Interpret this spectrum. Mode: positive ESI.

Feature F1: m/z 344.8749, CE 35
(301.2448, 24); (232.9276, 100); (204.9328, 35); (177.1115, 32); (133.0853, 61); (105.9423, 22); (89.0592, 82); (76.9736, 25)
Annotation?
Likely inorganic or metal-containing ion. This scan alone may not settle the call. The spectrum may be mixed. It comes off at 14.3 min.

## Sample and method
Sample origin: Homo sapiens
Acquired on: Obitrap ID-X Tribrid
Method: HILIC, positive ESI, metabolomics
Material: tibial bone
Clinical group: deceased body donor
Decomposition stage: Fresh
Time: 2-10 days (fresh, pre-placement)
Study: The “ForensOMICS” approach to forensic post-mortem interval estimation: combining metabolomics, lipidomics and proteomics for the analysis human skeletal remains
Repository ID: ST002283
